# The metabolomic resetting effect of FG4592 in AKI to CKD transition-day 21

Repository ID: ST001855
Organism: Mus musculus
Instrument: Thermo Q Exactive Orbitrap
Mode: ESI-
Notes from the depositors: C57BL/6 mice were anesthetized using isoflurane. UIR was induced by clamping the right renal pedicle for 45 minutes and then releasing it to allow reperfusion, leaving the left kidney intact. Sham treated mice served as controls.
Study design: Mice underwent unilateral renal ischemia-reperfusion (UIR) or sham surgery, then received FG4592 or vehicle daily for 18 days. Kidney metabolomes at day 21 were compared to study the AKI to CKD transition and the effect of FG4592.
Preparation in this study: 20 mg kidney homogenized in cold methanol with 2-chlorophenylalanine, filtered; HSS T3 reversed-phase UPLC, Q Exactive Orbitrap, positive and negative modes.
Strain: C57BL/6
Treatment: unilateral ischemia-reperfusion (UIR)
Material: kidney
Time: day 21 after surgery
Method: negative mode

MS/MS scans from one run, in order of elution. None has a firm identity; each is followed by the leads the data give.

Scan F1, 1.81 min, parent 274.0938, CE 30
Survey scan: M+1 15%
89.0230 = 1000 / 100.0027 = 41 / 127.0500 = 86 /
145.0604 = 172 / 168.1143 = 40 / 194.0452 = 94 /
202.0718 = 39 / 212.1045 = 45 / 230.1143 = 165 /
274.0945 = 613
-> Small ions: 89.0230 C3H5O3-. No confident formula. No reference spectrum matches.

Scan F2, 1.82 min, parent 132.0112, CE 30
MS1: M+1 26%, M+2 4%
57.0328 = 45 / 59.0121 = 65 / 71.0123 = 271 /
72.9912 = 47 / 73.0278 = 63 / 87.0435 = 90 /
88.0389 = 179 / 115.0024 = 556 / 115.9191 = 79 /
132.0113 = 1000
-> Small ions: 73.0278 C3H5O2-, 71.0123 C3H3O2-, 59.0121 C2H3O2-, 57.0328 C3H5O-. No confident formula. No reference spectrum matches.

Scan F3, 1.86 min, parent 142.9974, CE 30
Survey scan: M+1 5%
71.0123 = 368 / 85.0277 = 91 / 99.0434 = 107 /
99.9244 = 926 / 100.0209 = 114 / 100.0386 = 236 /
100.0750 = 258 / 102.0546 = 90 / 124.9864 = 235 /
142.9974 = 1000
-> Ion formula probably C5H3O5-.

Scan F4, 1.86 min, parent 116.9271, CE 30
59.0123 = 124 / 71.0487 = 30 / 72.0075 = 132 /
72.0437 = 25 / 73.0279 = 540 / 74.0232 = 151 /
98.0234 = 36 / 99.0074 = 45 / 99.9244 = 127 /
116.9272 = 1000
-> No confident formula. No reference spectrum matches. The spectrum may be mixed.

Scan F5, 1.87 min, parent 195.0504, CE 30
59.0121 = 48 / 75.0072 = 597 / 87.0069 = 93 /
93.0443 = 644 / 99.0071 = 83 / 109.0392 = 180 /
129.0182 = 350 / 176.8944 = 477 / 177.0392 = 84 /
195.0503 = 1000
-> Ion formula C6H11O7-; adduct and structure open. A better scan would help confirm this. The spectrum may be mixed.

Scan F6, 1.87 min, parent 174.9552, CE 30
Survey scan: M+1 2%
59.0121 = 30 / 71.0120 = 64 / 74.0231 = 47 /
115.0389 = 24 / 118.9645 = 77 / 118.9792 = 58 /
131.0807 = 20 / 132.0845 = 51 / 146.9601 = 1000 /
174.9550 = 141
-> Likely inorganic or metal-containing ion. Estimated probability 0.80.

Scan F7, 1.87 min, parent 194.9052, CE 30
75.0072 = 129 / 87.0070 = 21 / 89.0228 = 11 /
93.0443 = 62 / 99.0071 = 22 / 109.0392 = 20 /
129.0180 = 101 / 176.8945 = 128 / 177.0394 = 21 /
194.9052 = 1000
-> Mass differences fit H2O to 176.8945. No confident formula. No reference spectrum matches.

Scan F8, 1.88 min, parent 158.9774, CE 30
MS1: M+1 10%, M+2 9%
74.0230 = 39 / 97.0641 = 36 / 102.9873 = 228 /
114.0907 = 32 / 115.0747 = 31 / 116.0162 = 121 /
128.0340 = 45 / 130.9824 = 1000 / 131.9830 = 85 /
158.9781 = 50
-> Probably not a sample metabolite as such: magnesium adduct ion, MgC3H3O6-. Estimated probability 0.86.

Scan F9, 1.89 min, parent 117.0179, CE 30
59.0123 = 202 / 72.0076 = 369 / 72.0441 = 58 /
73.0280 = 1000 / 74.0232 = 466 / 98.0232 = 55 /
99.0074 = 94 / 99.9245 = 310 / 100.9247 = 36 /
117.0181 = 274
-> Likely formula C4H6O4 ([M-H]-, ion C4H5O4-). A better scan would help confirm this. Estimated probability 0.93. The spectrum may be mixed.
Assigned peaks: 117.0181 precursor; 99.0074 C4H3O3- loss of H2O; 73.0280 C3H5O2- loss of CO2; 59.0123 C2H3O2- loss of C2H2O2
Candidates for C4H6O4 [M-H]-, with the chance of each: 0.35 Succinic acid, O=C(O)CCC(=O)O; 0.04 Methylmalonic acid, CC(C(=O)O)C(=O)O; 0.03 3-Methoxy-3-oxopropanoic acid, COC(=O)CC(=O)O; 0.58 something else

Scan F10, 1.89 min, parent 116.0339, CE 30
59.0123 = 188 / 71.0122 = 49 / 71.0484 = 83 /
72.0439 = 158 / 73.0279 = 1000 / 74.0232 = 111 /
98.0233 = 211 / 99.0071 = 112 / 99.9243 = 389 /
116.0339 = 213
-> Likely formula C4H7NO3 ([M-H]-, ion C4H6NO3-). A better scan would help confirm this. Estimated probability 0.87. The spectrum may be mixed.
Assigned peaks: 116.0339 precursor; 99.0071 C4H3O3- loss of NH3; 98.0233 C4H4NO2- loss of H2O; 74.0232 C2H4NO2- loss of C2H2O; 73.0279 C3H5O2- loss of HNCO; 72.0439 C3H6NO- loss of CO2; 71.0122 C3H3O2- loss of CH3NO; 59.0123 C2H3O2- loss of C2H3NO
Candidates for C4H7NO3 [M-H]-, with the chance of each: 0.20 Succinamic acid, NC(=O)CCC(=O)O; 0.09 3-amino-2-methyl-3-oxopropanoic acid, CC(C(N)=O)C(=O)O; 0.71 something else

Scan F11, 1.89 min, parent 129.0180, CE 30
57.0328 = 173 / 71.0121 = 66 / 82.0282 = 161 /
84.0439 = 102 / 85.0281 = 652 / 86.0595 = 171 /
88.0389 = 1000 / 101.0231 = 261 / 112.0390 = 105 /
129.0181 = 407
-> Likely formula C5H6O4 ([M-H]-, ion C5H5O4-). The spectrum may be mixed.

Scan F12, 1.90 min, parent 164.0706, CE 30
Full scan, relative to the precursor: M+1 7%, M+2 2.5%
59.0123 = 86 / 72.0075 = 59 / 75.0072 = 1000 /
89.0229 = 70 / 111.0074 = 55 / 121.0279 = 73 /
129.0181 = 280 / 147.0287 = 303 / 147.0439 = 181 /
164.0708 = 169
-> Ion formula C9H10NO2-; adduct and structure open. May be an in-source fragment. Some main peaks are unassigned, so the spectrum may be mixed.

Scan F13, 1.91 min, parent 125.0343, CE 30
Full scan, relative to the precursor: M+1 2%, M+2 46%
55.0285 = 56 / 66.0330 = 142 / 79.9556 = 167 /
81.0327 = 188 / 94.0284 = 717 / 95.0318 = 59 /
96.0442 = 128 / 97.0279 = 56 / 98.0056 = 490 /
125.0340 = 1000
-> Ion formula probably C5H5N2O2-.

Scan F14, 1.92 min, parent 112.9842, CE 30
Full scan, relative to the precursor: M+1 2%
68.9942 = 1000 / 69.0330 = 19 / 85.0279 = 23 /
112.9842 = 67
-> [M-H]- of C2HF3O2, probably Trifluoroacetic acid, O=C(O)C(F)(F)F. Likely class: Carboxylic acids and derivatives. Estimated probability 0.82.
Assigned peaks: 112.9842 precursor; 68.9942 CF3- loss of CO2
Candidates for C2HF3O2 [M-H]-, with the chance of each: 0.82 Trifluoroacetic acid, O=C(O)C(F)(F)F; 0.18 something else

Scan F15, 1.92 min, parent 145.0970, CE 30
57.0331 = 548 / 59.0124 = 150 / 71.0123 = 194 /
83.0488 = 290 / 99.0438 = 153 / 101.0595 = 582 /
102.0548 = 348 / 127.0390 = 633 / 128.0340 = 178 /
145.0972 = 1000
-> Likely formula C6H14N2O2 ([M-H]-, ion C6H13N2O2-). Estimated probability 0.83. The spectrum may be mixed.
Assigned peaks: 145.0972 precursor; 102.0548 C4H8NO2- loss of C2H5N; 101.0595 C5H9O2- loss of CH4N2; 99.0438 C5H7O2- loss of CH6N2; 83.0488 C5H7O- loss of CH6N2O; 71.0123 C3H3O2- loss of C3H10N2; 59.0124 C2H3O2- loss of C4H10N2; 57.0331 C3H5O- loss of C3H8N2O

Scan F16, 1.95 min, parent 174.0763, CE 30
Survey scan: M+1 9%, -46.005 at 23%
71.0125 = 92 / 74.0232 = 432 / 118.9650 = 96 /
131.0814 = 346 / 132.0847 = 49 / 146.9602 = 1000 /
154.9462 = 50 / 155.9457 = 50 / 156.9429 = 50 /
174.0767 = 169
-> Ion formula C7H12NO4-; adduct and structure open. Some main peaks are unassigned, so the spectrum may be mixed.

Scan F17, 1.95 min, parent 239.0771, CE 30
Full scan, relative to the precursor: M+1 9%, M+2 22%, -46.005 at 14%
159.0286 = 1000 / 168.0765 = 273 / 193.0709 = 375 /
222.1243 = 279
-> Ion formula probably C8H15O8-. Estimated probability 0.55.
Assigned peaks: 193.0709 C7H13O6- loss of CH2O2; 159.0286 C6H7O5- loss of C2H8O3

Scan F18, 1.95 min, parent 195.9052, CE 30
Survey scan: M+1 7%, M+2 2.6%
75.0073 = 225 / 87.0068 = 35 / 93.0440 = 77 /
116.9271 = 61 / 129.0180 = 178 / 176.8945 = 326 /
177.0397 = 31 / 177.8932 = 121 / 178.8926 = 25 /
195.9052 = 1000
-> Mass differences fit H2O to 177.8932. No confident formula. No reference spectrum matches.

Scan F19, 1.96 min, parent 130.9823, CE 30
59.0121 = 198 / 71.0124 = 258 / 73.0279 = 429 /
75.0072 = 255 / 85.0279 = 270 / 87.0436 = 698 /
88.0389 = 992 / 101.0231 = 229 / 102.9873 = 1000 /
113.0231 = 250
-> Mass differences fit CO to 102.9873. No confident formula. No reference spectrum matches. The spectrum may be mixed.

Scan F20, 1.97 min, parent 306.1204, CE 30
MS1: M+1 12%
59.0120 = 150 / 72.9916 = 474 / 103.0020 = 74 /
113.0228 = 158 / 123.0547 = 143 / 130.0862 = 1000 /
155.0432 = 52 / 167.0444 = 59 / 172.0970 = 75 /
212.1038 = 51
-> Mass differences fit C6H8O6 to 130.0862. Small ions: 103.0020 C3H3O4-, 72.9916 C2HO3-, 59.0120 C2H3O2-. Candidate ion formulas, none certain: C11H21N3O5P- 0.15. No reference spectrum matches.

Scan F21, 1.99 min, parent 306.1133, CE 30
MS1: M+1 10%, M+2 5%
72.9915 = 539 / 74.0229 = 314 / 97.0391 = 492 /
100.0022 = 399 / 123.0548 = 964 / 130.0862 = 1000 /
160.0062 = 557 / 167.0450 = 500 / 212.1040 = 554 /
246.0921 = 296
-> Mass differences fit C2H4O2 to 246.0921. Small ions: 100.0022 C3H2NO3-, 74.0229 C2H4NO2-, 72.9915 C2HO3-. Candidate ion formulas, none certain: C11H20N3O5S- 0.13. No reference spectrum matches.

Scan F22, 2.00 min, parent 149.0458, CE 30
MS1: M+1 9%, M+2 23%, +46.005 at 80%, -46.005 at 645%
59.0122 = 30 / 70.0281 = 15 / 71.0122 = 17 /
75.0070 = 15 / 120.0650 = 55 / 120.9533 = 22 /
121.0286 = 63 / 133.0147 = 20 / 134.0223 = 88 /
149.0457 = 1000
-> Ion formula probably C6H5N4O-. A better scan would help confirm this. Estimated probability 0.74.

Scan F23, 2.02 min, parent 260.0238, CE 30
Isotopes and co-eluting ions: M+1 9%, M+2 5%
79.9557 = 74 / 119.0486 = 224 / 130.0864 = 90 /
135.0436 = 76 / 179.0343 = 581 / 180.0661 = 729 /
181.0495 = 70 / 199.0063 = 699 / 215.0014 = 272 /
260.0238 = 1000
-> Mass differences fit CH3NO to 215.0014, SO3 to 180.0661. Candidate ion formulas, none certain: C9H10NO6S- 0.62. If right, neutral C9H11NO6S, [M-H]-. If C9H10NO6S-: fragment formulas: 215.0014 C8H7O5S-, 199.0063 C8H7O4S-, 181.0495 C9H9O4-, 180.0661 C9H10NO3-, 179.0343 C9H7O4-, 135.0436 C8H7O2-, 119.0486 C8H7O-. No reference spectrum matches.

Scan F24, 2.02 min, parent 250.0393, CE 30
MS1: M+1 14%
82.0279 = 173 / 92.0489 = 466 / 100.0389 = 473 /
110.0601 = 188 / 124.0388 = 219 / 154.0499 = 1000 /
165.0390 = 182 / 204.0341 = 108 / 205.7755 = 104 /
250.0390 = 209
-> Ion formula probably C8H12NO6S-. This ion alone may not settle the call. Estimated probability 0.67.
Assigned peaks: 250.0390 precursor; 204.0341 C7H10NO4S- loss of CH2O2; 165.0390 C5H9O6- loss of C3H3NS; 154.0499 C7H8NO3- loss of CH4O3S; 124.0388 C6H6NO2-; 110.0601 C6H8NO-; 100.0389 C4H6NO2-; 92.0489 C6H6N-; 82.0279 C4H4NO-

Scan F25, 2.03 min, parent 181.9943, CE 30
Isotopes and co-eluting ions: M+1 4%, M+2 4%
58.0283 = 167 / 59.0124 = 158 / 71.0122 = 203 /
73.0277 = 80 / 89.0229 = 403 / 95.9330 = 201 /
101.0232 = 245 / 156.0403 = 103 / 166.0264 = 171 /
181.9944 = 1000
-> Tentatively O=S(O)(=S)N1CCOCC1 (C4H9NO3S2, [M-H]-). Estimated probability 0.54.
Assigned peaks: 181.9944 precursor; 101.0232 C4H5O3- loss of H3NS2; 89.0229 C3H5O3- loss of CH3NS2; 73.0277 C3H5O2-; 71.0122 C3H3O2-; 59.0124 C2H3O2-; 58.0283 C2H4NO-
Candidates for C4H9NO3S2 [M-H]-, with the chance of each: 0.54 O=S(O)(=S)N1CCOCC1; 0.46 something else

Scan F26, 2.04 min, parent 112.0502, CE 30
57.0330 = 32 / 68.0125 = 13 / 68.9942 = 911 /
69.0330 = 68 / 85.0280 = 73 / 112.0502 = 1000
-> Ion formula probably C4H6N3O-.

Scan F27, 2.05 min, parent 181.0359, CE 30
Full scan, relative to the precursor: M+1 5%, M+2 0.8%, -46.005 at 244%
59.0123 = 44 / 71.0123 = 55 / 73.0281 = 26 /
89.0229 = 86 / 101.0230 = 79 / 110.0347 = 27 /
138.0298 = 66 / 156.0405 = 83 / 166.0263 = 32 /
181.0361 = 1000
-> Ion formula C6H5N4O3-; adduct and structure open.

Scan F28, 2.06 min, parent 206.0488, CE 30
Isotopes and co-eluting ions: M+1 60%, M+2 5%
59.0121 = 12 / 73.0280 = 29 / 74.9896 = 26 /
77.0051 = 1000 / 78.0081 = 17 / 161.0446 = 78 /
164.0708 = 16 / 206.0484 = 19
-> Mass differences fit C5H7NO3 to 77.0051. No confident formula. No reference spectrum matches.

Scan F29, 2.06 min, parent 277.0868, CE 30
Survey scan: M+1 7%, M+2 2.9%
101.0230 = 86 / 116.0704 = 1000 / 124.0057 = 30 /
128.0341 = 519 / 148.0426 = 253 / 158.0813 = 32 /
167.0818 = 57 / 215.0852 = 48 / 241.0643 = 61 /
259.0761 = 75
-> Mass differences fit C5H7NO3 to 148.0426. Small ions: 116.0704 C5H10NO2-. Candidate ion formulas, none certain: C10H17N2O5S- 0.44. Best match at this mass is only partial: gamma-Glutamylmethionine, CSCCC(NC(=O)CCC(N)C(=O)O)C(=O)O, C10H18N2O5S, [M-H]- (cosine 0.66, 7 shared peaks).

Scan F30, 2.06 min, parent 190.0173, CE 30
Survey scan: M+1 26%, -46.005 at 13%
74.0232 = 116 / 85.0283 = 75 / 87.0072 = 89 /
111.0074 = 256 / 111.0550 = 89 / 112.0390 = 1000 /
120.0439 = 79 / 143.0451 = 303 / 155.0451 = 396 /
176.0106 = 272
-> Small ions: 87.0072 C3H3O3-, 74.0232 C2H4NO2-. No confident formula. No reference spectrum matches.

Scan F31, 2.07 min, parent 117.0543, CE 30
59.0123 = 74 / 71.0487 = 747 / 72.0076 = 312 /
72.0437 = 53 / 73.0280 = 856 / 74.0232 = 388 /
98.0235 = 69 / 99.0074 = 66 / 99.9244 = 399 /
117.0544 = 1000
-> Ion formula probably C5H9O3-. Estimated probability 0.75. The spectrum may be mixed.
Assigned peaks: 117.0544 precursor; 73.0280 C3H5O2- loss of C2H4O; 71.0487 C4H7O- loss of CH2O2; 59.0123 C2H3O2- loss of C3H6O

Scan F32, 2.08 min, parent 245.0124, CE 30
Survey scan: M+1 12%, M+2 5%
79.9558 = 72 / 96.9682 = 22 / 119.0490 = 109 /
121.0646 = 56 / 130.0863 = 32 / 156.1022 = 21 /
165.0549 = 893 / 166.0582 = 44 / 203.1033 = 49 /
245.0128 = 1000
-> Ion formula probably C9H9O6S-. This ion alone may not settle the call. Estimated probability 0.79.
Assigned peaks: 245.0128 precursor; 165.0549 C9H9O3- loss of SO3; 121.0646 C8H9O-; 119.0490 C8H7O-

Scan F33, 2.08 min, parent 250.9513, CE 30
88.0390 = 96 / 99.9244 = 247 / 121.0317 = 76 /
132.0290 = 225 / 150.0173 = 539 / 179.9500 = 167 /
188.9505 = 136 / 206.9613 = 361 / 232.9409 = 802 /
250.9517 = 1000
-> Likely inorganic or metal-containing ion. Estimated probability 0.80.

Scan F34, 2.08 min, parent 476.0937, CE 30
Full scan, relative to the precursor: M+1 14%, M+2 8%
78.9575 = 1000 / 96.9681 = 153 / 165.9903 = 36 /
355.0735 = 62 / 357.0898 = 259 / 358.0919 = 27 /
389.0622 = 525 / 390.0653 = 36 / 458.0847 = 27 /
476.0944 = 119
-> Likely inorganic or metal-containing ion. Estimated probability 0.80.
